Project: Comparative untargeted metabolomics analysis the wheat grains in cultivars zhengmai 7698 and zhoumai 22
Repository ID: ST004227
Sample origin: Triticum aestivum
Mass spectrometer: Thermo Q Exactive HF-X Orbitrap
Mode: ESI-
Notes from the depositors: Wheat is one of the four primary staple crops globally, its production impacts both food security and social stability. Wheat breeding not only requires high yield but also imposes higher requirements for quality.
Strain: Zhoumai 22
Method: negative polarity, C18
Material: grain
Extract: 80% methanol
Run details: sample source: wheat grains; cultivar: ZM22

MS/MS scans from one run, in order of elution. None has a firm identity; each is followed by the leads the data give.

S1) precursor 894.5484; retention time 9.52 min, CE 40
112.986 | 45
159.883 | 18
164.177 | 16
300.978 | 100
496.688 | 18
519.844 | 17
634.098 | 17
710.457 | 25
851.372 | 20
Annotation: Best ion formula, uncertain: C46H82NNaO12P-. Another ion of the same compound would help confirm this.

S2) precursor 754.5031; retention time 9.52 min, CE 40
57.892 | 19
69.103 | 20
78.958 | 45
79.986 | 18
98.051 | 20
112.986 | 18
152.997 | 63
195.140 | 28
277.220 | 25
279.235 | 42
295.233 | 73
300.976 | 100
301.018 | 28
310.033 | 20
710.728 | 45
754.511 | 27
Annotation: Best ion formula, uncertain: C41H73NO9P-. A better scan would help confirm this.

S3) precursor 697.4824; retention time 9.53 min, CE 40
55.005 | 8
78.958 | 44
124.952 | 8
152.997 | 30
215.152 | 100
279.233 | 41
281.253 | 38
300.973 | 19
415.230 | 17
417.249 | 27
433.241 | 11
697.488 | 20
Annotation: Ion formula C39H70O8P-; adduct and structure open.

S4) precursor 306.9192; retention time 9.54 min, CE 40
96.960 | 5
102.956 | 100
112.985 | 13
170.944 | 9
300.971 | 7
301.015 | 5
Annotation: Likely inorganic or metal-containing ion. Confidence 0.80.

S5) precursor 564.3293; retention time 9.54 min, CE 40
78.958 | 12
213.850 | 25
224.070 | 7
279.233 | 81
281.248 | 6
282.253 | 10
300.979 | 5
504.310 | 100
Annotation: Ion formula C27H51NO9P-; adduct and structure open. A better scan would help confirm this.

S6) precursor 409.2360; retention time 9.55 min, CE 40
78.958 | 38 <O3P->
96.970 | 5 <H2O4P->
152.995 | 100 <C3H6O5P->
300.980 | 4
341.309 | 5
409.234 | 24 <C19H38O7P- (precursor)>
Annotation: Probably LPA 16:0, C19H39O7P, as [M-H]-. Confidence 0.84.

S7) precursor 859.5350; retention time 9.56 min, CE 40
78.958 | 98 <O3P->
86.903 | 8
96.970 | 28 <H2O4P->
148.967 | 7
152.995 | 41 <C3H6O5P->
223.002 | 13
241.012 | 50
279.233 | 89
281.249 | 100
300.996 | 72
415.229 | 8
710.795 | 24
Annotation: Ion formula C45H80O13P-; adduct and structure open. Class: Glycerophospholipids. Confidence 0.97.

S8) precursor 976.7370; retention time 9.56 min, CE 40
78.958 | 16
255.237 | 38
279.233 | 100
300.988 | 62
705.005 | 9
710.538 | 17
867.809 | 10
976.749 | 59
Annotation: Best ion formula, uncertain: C57H103NO9P-. A better scan would help confirm this.

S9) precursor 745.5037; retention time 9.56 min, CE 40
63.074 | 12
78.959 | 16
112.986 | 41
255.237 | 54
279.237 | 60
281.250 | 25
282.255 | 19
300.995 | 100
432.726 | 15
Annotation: Ion formula C40H74O10P-; adduct and structure open. Some main peaks are unassigned, so the spectrum may be mixed. The spectrum may be mixed.

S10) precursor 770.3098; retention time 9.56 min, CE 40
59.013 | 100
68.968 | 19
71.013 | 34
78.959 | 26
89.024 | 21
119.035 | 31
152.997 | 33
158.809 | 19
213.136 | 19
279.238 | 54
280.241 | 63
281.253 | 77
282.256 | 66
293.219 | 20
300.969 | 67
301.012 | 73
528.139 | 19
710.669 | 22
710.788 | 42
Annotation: Formula: undetermined. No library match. The spectrum may be mixed.

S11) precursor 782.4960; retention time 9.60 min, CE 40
143.104 | 9
214.970 | 20
214.996 | 100 <C4H8O8P->
255.234 | 19
279.237 | 11
300.983 | 31
369.077 | 10
433.155 | 10
657.390 | 9
Annotation: Likely formula C42H74NO10P ([M-H]-, ion C42H73NO10P-). A better scan would help confirm this. Confidence 0.74.

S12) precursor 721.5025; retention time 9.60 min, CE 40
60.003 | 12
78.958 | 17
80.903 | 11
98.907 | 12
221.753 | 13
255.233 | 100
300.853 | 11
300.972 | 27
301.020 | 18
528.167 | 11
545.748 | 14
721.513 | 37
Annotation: Ion formula C38H74O10P-; adduct and structure open.

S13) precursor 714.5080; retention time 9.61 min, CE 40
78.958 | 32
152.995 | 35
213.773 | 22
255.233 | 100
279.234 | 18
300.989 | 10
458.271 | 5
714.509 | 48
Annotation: Ion formula C39H73NO8P-; adduct and structure open. A better scan would help confirm this.

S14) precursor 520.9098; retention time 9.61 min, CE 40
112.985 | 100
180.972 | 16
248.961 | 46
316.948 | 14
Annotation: Likely inorganic or metal-containing ion. Confidence 0.80.

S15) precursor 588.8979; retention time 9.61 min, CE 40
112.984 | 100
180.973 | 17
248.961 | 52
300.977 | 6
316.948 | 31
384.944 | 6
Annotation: Likely inorganic or metal-containing ion. Confidence 0.80.

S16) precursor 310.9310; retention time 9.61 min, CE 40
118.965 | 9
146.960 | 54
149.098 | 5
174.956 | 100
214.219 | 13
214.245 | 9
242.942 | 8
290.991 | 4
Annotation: Likely inorganic or metal-containing ion. Confidence 0.80.

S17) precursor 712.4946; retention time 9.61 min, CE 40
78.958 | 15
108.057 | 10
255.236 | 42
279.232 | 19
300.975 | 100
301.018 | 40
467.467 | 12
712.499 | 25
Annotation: Best ion formula, uncertain: C39H71NO8P-. A better scan would help confirm this.

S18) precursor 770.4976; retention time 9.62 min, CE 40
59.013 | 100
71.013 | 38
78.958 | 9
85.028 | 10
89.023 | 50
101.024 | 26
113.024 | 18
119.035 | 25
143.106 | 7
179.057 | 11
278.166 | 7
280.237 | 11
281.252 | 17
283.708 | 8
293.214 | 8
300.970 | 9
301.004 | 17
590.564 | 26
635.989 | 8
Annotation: Formula: undetermined. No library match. The spectrum may be mixed.

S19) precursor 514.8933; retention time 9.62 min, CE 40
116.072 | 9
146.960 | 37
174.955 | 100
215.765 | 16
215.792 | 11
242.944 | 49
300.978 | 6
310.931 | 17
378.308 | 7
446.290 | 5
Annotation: Likely inorganic or metal-containing ion. A better scan would help confirm this. Confidence 0.78.
